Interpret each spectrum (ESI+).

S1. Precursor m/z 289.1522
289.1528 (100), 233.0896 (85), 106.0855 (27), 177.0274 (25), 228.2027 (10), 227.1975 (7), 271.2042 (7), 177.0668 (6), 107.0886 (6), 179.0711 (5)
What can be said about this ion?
Ion C12H27NaO4P+, likely [M+Na]+ of C12H27O4P; structure open. Retention 11.4 min.
Fragment ions: 177.0274 = C4H11NaO4P+; 177.0668 = C7H14O3P+; 233.0896 = C8H19NaO4P+ loss of C4H8; 289.1528 = precursor
Possible structures for C12H27O4P [M+Na]+ (probability): Triisobutyl phosphate, CC(C)COP(=O)(OCC(C)C)OCC(C)C, p=26%; Tributyl phosphate, CCCCOP(=O)(OCCCC)OCCCC, p=25%; something else, p=49%

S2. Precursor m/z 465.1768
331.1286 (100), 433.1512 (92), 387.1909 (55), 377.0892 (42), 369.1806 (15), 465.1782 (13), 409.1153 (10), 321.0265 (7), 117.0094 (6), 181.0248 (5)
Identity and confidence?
Losses from the precursor: CH4O to 433.1512, C4H8 to 409.1153. Ranked ion formulas (unconfirmed): C20H35O8P2+ 0.68. The first would be C20H34O8P2 as [M+H]+. If C20H35O8P2+: main product ions: 433.1512 C19H31O7P2+, 409.1153 C16H27O8P2+, 377.0892 C15H23O7P2+, 369.1806 C19H30O5P+, 321.0265 C11H15O7P2+, 181.0248 C5H10O5P+. Retention 13.2 min.

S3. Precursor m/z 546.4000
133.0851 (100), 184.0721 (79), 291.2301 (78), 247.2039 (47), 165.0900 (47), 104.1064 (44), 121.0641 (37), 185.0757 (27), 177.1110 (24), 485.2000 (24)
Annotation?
Small ions: 133.0851 C6H13O3+, 121.0641 C8H9O+, 104.1064 C5H14NO+. Possible markers: 133.0851 (polyethylene glycol unit), 104.1064 (choline). Retention 13.7 min.

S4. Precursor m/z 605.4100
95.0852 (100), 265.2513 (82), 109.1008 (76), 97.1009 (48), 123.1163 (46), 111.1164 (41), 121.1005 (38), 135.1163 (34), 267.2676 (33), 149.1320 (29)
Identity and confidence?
Small ions: 149.1320 C11H17+, 135.1163 C10H15+, 123.1163 C9H15+, 121.1005 C9H13+, 111.1164 C8H15+, 109.1008 C8H13+, 97.1009 C7H13+, 95.0852 C7H11+. Ranked ion formulas (unconfirmed): C30H63NaO8P+ 0.12. Retention 9.7 min.

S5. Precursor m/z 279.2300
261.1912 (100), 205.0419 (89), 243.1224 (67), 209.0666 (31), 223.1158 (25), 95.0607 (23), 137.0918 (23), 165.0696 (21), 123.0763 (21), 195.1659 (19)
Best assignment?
The ion is C18H31O2+. This scan alone may not settle the call. Much of the strong signal is not assigned to this ion. Retention 9.3 min.

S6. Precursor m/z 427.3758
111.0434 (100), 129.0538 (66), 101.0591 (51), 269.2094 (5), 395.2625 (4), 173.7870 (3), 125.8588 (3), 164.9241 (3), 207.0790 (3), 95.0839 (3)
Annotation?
Ion C26H51O4+, likely [M+H]+ of C26H50O4; structure open. Retention 7.8 min.
Fragment ions: 101.0591 = C5H9O2+; 111.0434 = C6H7O2+; 129.0538 = C6H9O3+; 269.2094 = C16H29O3+
Possible structures for C26H50O4 [M+H]+ (probability): bis(8-methylnonyl) hexanedioate, CC(C)CCCCCCCOC(=O)CCCCC(=O)OCCCCCCCC(C)C, p=21%; didecyl hexanedioate, CCCCCCCCCCOC(=O)CCCCC(=O)OCCCCCCCCCC, p=8%; bis(5-methyl-2-propan-2-ylhexyl) hexanedioate, CC(C)CCC(COC(=O)CCCCC(=O)OCC(CCC(C)C)C(C)C)C(C)C, p=3%; something else, p=68%

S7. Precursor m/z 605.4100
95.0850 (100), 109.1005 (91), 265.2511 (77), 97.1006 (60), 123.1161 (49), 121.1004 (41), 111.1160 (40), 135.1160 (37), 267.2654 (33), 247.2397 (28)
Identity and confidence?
Small ions: 135.1160 C10H15+, 123.1161 C9H15+, 121.1004 C9H13+, 111.1160 C8H15+, 109.1005 C8H13+, 97.1006 C7H13+, 95.0850 C7H11+. Retention 12.4 min.

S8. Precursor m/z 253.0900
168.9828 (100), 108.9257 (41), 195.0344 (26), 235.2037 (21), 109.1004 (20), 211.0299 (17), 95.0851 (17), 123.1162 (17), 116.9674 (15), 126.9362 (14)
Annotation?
Small ions: 123.1162 C9H15+, 109.1004 C8H13+, 95.0851 C7H11+. Retention 10.8 min.

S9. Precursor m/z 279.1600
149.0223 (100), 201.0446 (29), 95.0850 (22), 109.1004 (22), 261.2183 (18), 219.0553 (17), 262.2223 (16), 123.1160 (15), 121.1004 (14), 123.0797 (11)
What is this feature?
Small ions: 123.1160 C9H15+, 123.0797 C8H11O+, 121.1004 C9H13+, 109.1004 C8H13+, 95.0850 C7H11+. Ranked ion formulas (unconfirmed): C13H27O4S+ 0.29. Retention 15.4 min.

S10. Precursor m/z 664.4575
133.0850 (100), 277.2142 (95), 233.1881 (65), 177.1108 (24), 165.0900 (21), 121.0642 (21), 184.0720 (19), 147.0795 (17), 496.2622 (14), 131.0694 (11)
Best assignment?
[M+NH4]+ of C34H62O11; a weak lead is Oxtoxynol-10, CC(C)(C)CC(C)(C)c1ccc(OCCOCCOCCOCCOCCOCCOCCOCCOCCOCCO)cc1 or something close to it. Retention 11.4 min.
Fragment ions: 121.0642 = C8H9O+; 131.0694 = C6H11O3+; 133.0850 = C6H13O3+; 147.0795 = C10H11O+; 165.0900 = C10H13O2+; 177.1108 = C8H17O4+; 184.0720 = C9H12O4+•; 233.1881 = C16H25O+; 277.2142 = C18H29O2+
Possible structures for C34H62O11 [M+NH4]+ (probability): Oxtoxynol-10, CC(C)(C)CC(C)(C)c1ccc(OCCOCCOCCOCCOCCOCCOCCOCCOCCOCCO)cc1, p=28%; CCCCCCCCc1ccc(OCCOCCOCCOCCOCCOCCOCCOCCOCCOCCO)cc1, p=9%; CCCCCC(C)(C)c1ccc(OCCOCCOCCOCCOCCOCCOCCOCCOCCOCCO)cc1, p=3%; something else, p=60%

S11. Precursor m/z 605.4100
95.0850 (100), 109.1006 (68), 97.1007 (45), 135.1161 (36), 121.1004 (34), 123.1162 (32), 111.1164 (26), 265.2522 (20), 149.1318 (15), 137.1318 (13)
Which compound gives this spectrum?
Small ions: 149.1318 C11H17+, 137.1318 C10H17+, 135.1161 C10H15+, 123.1162 C9H15+, 121.1004 C9H13+, 111.1164 C8H15+, 109.1006 C8H13+, 97.1007 C7H13+, 95.0850 C7H11+. Retention 11.4 min.

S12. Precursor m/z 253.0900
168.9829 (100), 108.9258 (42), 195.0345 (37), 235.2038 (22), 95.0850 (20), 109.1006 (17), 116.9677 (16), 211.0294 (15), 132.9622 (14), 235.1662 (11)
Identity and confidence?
Small ions: 109.1006 C8H13+, 95.0850 C7H11+. Retention 13.2 min.

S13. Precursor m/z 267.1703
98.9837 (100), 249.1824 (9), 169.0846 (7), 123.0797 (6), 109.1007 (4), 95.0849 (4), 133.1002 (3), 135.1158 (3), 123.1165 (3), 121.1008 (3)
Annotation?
[M+H]+ of C12H27O4P; probably Tributyl phosphate, CCCCOP(=O)(OCCCC)OCCCC or a near isomer. Retention 10.7 min.
Fragment ions: 98.9837 = H4O4P+; 109.1007 = C8H13+; 123.0797 = C8H11O+
Possible structures for C12H27O4P [M+H]+ (probability): Tributyl phosphate, CCCCOP(=O)(OCCCC)OCCCC, p=44%; something else, p=56%

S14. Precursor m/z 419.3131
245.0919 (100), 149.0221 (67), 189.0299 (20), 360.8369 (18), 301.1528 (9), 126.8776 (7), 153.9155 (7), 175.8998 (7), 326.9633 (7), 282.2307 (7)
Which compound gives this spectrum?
Ion formula probably C26H43O4+. This scan alone may not settle the call. Much of the strong signal is not assigned to this ion. Retention 7.3 min.

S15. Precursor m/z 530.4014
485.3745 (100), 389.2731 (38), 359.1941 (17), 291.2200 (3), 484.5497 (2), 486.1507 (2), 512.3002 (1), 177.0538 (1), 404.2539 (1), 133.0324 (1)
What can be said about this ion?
Ion formula probably C29H56NO7+. This scan alone may not settle the call. Retention 14.0 min.

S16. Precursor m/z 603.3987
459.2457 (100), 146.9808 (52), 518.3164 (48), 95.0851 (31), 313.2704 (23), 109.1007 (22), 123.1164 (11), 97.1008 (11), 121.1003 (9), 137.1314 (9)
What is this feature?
Small ions: 137.1314 C10H17+, 123.1164 C9H15+, 121.1003 C9H13+, 109.1007 C8H13+, 97.1008 C7H13+, 95.0851 C7H11+. Retention 15.1 min.

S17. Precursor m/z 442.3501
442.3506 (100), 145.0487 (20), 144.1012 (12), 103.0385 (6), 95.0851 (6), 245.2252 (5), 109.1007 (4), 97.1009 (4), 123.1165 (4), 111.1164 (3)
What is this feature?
Ion formula probably C25H48NO5+. Retention 13.9 min.
Fragment ions: 95.0851 = C7H11+; 97.1009 = C7H13+; 103.0385 = C4H7O3+; 109.1007 = C8H13+; 111.1164 = C8H15+; 123.1165 = C9H15+; 144.1012 = C7H14NO2+; 145.0487 = C6H9O4+; 442.3506 = precursor

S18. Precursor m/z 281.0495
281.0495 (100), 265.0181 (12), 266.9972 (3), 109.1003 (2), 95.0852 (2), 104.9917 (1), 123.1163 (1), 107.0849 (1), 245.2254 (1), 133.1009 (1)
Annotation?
No annotation. Retention 13.8 min.

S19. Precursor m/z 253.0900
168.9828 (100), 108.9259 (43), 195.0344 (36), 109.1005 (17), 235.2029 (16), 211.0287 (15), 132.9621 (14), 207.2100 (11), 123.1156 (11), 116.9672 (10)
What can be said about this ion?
Small ions: 123.1156 C9H15+, 109.1005 C8H13+. Retention 14.3 min.

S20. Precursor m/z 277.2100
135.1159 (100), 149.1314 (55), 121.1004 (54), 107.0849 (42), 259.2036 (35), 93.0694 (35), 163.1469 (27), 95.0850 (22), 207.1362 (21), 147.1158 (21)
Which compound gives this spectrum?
Unassigned. Retention 7.9 min.

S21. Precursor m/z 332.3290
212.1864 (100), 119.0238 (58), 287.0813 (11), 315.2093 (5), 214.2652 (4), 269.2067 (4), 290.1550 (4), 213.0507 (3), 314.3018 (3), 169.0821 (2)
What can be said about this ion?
The ion is C23H42N+. This scan alone may not settle the call. Much of the strong signal is not assigned to this ion. Retention 13.5 min.

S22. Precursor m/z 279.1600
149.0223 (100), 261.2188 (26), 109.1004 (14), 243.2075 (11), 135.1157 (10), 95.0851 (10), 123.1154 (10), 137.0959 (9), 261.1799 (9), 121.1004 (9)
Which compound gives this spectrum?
Small ions: 137.0959 C9H13O+, 135.1157 C10H15+, 121.1004 C9H13+, 109.1004 C8H13+, 95.0851 C7H11+. Ranked ion formulas (unconfirmed): C13H27O4S+ 0.25. Retention 14.3 min.

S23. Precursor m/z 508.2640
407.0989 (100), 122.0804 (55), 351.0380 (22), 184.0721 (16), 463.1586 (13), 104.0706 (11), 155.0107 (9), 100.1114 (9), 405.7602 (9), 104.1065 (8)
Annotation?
Small ions: 122.0804 C4H12NO3+, 104.1065 C5H14NO+, 104.0706 C4H10NO2+, 100.1114 C6H14N+. Retention 8.2 min.

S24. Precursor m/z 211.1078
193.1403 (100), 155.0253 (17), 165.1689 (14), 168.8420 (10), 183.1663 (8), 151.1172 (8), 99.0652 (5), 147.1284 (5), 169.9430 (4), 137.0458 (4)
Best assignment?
Ion formula probably C8H20O4P+. This scan alone may not settle the call. Much of the strong signal is not assigned to this ion. Retention 10.9 min.

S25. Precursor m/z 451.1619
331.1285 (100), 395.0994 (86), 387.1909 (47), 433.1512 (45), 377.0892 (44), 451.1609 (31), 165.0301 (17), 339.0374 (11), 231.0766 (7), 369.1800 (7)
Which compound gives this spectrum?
Losses from the precursor: H2O to 433.1512, C4H8 to 395.0994. Ranked ion formulas (unconfirmed): C19H33O8P2+ 0.36. Retention 9.7 min.

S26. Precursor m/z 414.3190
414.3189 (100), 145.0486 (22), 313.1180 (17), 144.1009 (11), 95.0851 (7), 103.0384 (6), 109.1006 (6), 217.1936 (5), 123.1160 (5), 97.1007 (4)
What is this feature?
Small ions: 144.1009 C7H14NO2+, 123.1160 C9H15+, 109.1006 C8H13+, 103.0384 C4H7O3+, 97.1007 C7H13+, 95.0851 C7H11+. Retention 9.0 min.

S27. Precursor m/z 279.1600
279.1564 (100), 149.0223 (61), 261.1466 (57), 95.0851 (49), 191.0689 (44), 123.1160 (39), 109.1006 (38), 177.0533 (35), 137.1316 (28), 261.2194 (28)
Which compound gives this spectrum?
Small ions: 137.1316 C10H17+, 123.1160 C9H15+, 109.1006 C8H13+, 95.0851 C7H11+. Retention 8.1 min.

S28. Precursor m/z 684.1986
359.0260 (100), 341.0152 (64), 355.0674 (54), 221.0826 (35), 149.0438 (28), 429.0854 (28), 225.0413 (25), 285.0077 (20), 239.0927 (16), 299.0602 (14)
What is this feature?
Likely siloxane background ion. Retention 7.1 min.

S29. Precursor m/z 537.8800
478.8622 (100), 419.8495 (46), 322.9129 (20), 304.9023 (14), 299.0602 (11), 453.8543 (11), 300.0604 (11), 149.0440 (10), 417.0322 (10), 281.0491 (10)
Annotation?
Likely inorganic or metal-containing ion. Retention 14.6 min.

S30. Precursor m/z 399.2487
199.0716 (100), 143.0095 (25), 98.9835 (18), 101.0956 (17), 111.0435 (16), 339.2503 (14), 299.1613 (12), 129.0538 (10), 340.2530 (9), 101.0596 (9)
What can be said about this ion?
[M+H]+ of C18H39O7P; probably Tri(butoxyethyl)phosphate, CCCCOCCOP(=O)(OCCOCCCC)OCCOCCCC or a near isomer. Retention 14.7 min.
Fragment ions: 98.9835 = H4O4P+; 101.0596 = C5H9O2+; 101.0956 = C6H13O+; 111.0435 = C6H7O2+; 129.0538 = C6H9O3+; 143.0095 = C2H8O5P+; 199.0716 = C6H16O5P+; 299.1613 = C12H28O6P+
Possible structures for C18H39O7P [M+H]+ (probability): Tri(butoxyethyl)phosphate, CCCCOCCOP(=O)(OCCOCCCC)OCCOCCCC, p=44%; something else, p=56%

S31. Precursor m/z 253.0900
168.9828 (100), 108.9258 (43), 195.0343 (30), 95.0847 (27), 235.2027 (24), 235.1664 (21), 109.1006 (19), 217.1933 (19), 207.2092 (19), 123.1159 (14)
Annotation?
Small ions: 123.1159 C9H15+, 109.1006 C8H13+, 95.0847 C7H11+. Retention 8.0 min.

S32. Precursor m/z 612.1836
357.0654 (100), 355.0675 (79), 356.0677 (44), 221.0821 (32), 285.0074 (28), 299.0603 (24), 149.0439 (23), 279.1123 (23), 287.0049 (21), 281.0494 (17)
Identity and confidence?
Small ions: 149.0439 C5H9O5+. Retention 12.4 min.

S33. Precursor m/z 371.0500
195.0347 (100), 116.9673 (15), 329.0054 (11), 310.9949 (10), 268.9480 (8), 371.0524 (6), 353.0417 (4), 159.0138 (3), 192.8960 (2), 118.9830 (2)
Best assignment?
Ranked ion formulas (unconfirmed): C15H16FN2O4S2+ 0.35. Retention 14.6 min.

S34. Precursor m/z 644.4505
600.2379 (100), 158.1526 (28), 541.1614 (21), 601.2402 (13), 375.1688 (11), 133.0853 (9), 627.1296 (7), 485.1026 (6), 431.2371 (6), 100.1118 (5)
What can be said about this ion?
Small ions: 133.0853 C6H13O3+, 100.1118 C6H14N+. Retention 10.2 min.

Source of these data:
Organism: Mus musculus
Acquired on: LTQ Orbitrap Velos
Time: 2 days
Treatment: mock infection (PBS)
Material: lung
Method: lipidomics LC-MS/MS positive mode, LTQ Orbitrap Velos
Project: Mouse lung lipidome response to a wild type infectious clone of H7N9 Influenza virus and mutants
